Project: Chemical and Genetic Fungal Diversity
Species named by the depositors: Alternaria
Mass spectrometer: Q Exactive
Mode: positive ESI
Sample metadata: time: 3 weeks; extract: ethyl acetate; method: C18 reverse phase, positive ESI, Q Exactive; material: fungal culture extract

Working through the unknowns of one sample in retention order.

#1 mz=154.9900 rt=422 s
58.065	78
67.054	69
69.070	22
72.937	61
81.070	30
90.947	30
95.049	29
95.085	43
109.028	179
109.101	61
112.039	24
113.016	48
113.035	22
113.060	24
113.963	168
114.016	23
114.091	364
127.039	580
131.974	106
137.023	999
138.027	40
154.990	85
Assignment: Likely iron adduct ion: FeC4H7N2O+. This scan alone may not settle the call. Estimated probability 0.91.

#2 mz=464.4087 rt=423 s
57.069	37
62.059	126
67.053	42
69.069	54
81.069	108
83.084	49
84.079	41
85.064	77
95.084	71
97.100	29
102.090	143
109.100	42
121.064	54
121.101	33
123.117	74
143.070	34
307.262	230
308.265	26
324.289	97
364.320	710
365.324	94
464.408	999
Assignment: Likely formula C29H53NO3 ([M+H]+, ion C29H54NO3+). Class: Fatty Acyls. Estimated probability 0.80.
Peak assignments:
  57.069 C4H9+
  62.059 C2H8NO+
  67.053 C5H7+
  69.069 C5H9+
  121.064 C8H9O+
  121.101 C9H13+
  123.117 C9H15+
  143.070 C7H11O3+
  307.262 C20H35O2+
  324.289 C20H38NO2+
  364.320 C23H42NO2+
  464.408 C29H54NO3+ (precursor)
Chance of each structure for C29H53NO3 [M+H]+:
  CCCCCC=CCC=CCCCCCCCC(=O)OCCN1C(C)(C)CC(O)CC1(C)C (in silico): 0.20
  none of these: 0.80

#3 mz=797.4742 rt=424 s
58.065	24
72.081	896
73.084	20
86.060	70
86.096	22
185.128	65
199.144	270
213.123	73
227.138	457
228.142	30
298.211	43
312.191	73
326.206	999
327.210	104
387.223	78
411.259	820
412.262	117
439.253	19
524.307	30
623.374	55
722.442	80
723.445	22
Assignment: Fragments with one fitting formula: 86.060 C4H8NO+, 72.081 C4H10N+. No confident formula. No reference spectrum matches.

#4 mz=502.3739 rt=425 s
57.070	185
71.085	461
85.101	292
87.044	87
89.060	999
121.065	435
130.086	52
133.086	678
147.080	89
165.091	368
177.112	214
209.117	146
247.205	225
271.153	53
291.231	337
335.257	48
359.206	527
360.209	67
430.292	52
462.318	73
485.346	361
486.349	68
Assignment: Tentatively CCCCCCCCCc1ccc(OCCOCCOCCOCCOCCOCCO)cc1 or a related isomer (C27H48O7, [M+NH4]+). Class: Benzene and substituted derivatives. Estimated probability 0.51.
Peak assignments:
  57.070 C4H9+
  71.085 C5H11+
  85.101 C6H13+
  87.044 C4H7O2+
  121.065 C8H9O+
  147.080 C10H11O+
  165.091 C10H13O2+
  209.117 C12H17O3+
  247.205 C17H27O+
  271.153 C14H23O5+
  359.206 C18H31O7+
  485.346 C27H49O7+
Chance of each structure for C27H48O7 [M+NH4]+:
  CCCCCCC(C)(C)c1ccc(OCCOCCOCCOCCOCCOCCO)cc1: 0.21
  CCCCCCCCCc1ccc(OCCOCCOCCOCCOCCOCCO)cc1: 0.14
  none of these: 0.65

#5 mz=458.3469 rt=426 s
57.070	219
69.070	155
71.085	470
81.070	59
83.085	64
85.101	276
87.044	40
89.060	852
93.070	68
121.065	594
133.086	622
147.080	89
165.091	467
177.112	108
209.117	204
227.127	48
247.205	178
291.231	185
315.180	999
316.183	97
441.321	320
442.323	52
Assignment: Tentatively CCCCCCCCCc1ccc(OCCOCCOCCOCCOCCO)cc1 or a related isomer (C25H44O6, [M+NH4]+). Class: Benzene and substituted derivatives. Estimated probability 0.51.
Peak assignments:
  57.070 C4H9+
  69.070 C5H9+
  71.085 C5H11+
  81.070 C6H9+
  83.085 C6H11+
  85.101 C6H13+
  93.070 C7H9+
  121.065 C8H9O+
  147.080 C10H11O+
  165.091 C10H13O2+
  209.117 C12H17O3+
  227.127 C12H19O4+
  247.205 C17H27O+
  315.180 C16H27O6+
  441.321 C25H45O6+
Chance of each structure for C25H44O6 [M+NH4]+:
  CCCCCCC(C)(C)c1ccc(OCCOCCOCCOCCOCCO)cc1: 0.28
  CCCCCCCCCc1ccc(OCCOCCOCCOCCOCCO)cc1: 0.14
  none of these: 0.58

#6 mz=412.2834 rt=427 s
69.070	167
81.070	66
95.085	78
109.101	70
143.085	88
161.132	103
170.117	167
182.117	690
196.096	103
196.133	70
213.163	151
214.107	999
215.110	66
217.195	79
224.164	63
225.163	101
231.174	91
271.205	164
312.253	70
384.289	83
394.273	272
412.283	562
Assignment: Composition C26H38NO3+; not identified further. Class: Prenol lipids. Estimated probability 0.99.
Peak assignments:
  69.070 C5H9+
  81.070 C6H9+
  95.085 C7H11+
  109.101 C8H13+
  143.085 C11H11+
  161.132 C12H17+
  170.117 C9H16NO2+
  182.117 C10H16NO2+
  196.096 C10H14NO3+
  196.133 C11H18NO2+
  213.163 C16H21+
  217.195 C16H25+
  224.164 C13H22NO2+
  225.163 C17H21+
  231.174 C16H23O+
  271.205 C19H27O+
  312.253 C18H34NO3+
  384.289 C25H38NO2+
  394.273 C26H36NO2+
  412.283 C26H38NO3+ (precursor)

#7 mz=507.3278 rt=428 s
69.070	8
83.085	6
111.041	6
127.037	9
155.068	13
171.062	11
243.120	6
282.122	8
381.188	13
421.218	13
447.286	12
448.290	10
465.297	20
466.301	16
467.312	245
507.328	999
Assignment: Composition C27H48NaO7+; not identified further. This ion alone may not settle the call.

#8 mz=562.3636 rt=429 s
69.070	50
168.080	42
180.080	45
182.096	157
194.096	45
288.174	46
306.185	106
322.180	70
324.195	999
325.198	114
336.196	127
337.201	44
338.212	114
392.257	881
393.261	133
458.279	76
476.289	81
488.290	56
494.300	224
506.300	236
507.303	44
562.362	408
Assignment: Neutral losses: C4H8 to 506.300, C5H8 to 494.300. Ranked ion formulas (unconfirmed): C34H48N3O4+, score 0.23. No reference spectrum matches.

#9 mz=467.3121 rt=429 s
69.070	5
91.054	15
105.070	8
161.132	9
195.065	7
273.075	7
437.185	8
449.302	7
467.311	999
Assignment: A weak lead: LPA 20:0, C23H47O7P, [M+H]+. This scan alone may not settle the call. Estimated probability 0.66.
Peak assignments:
  69.070 C5H9+
  91.054 C7H7+
  105.070 C8H9+
  161.132 C12H17+
  195.065 C10H11O4+
  449.302 C23H46O6P+
  467.311 C23H48O7P+ (precursor)

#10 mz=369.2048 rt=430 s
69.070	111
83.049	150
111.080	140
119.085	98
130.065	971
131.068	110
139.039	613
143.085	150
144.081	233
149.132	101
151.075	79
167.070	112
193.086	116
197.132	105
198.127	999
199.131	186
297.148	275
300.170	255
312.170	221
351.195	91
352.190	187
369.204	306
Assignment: Composition C23H29O4+; not identified further. This scan alone may not settle the call. Some main peaks are unassigned, so the spectrum may be mixed.

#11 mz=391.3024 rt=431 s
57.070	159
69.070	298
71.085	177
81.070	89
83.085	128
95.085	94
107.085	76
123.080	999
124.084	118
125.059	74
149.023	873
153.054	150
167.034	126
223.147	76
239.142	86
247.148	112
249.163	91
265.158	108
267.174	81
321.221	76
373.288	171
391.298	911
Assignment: Fragments with one fitting formula: 153.054 C8H9O3+, 125.059 C7H9O2+, 123.080 C8H11O+, 107.085 C8H11+, 95.085 C7H11+, 83.085 C6H11+, 81.070 C6H9+, 71.085 C5H11+, 69.070 C5H9+, 57.070 C4H9+. No confident formula. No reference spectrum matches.

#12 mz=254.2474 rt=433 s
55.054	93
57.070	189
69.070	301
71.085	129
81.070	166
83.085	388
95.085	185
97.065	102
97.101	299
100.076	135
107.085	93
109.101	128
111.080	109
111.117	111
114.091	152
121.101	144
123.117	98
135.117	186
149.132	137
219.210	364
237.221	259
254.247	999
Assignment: Likely formula C16H31NO ([M+H]+, ion C16H32NO+). Class: Fatty Acyls. Estimated probability 0.75.
Peak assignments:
  55.054 C4H7+
  57.070 C4H9+
  69.070 C5H9+
  71.085 C5H11+
  81.070 C6H9+
  83.085 C6H11+
  95.085 C7H11+
  97.065 C6H9O+
  97.101 C7H13+
  100.076 C5H10NO+
  107.085 C8H11+
  109.101 C8H13+
  111.080 C7H11O+
  111.117 C8H15+
  114.091 C6H12NO+
  121.101 C9H13+
  123.117 C9H15+
  135.117 C10H15+
  219.210 C16H27+
  237.221 C16H29O+
  254.247 C16H32NO+ (precursor)

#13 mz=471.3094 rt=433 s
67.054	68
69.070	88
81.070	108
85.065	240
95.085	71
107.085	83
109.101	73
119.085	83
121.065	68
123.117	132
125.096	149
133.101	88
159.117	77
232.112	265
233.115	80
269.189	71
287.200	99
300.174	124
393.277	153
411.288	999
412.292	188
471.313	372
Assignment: Ion formula probably C29H43O5+. Estimated probability 0.90.
Peak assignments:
  67.054 C5H7+
  69.070 C5H9+
  81.070 C6H9+
  85.065 C5H9O+
  95.085 C7H11+
  107.085 C8H11+
  109.101 C8H13+
  119.085 C9H11+
  121.065 C8H9O+
  123.117 C9H15+
  125.096 C8H13O+
  133.101 C10H13+
  159.117 C12H15+
  269.189 C19H25O+
  287.200 C19H27O2+
  393.277 C27H37O2+
  411.288 C27H39O3+
  471.313 C29H43O5+ (precursor)

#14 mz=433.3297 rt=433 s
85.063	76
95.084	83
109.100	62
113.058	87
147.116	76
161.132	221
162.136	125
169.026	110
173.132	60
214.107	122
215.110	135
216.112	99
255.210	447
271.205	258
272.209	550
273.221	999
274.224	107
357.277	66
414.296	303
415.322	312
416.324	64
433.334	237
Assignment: Likely formula C27H44O4 ([M+H]+, ion C27H45O4+). This scan alone may not settle the call. Estimated probability 0.76.
Peak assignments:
  147.116 C11H15+
  161.132 C12H17+
  173.132 C13H17+
  255.210 C19H27+
  271.205 C19H27O+
  273.221 C19H29O+
  357.277 C24H37O2+
  433.334 C27H45O4+ (precursor)

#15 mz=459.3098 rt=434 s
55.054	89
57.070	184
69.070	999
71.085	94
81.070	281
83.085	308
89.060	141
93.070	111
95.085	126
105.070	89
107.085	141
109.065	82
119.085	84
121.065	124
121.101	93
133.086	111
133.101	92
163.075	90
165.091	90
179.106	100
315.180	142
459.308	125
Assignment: Likely formula C28H42O5 ([M+H]+, ion C28H43O5+). Estimated probability 0.87.
Peak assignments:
  55.054 C4H7+
  57.070 C4H9+
  69.070 C5H9+
  71.085 C5H11+
  81.070 C6H9+
  83.085 C6H11+
  93.070 C7H9+
  95.085 C7H11+
  105.070 C8H9+
  107.085 C8H11+
  109.065 C7H9O+
  119.085 C9H11+
  121.065 C8H9O+
  121.101 C9H13+
  133.101 C10H13+
  163.075 C10H11O2+
  165.091 C10H13O2+
  179.106 C11H15O2+
  459.308 C28H43O5+ (precursor)
Chance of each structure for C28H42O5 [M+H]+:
  Chaxine B, CC(C)C(C)C=CC(C)C1CCC2C(=CC(=O)OC3(C)CCC(O)CC3=O)C(=O)CCC21C: 0.09
  CC(C)C(C)C=CC(C)C1CCC2C34CCC5C6OOC6CCC5(C)C3C(OO4)C(=O)C12C: 0.06
  none of these: 0.85
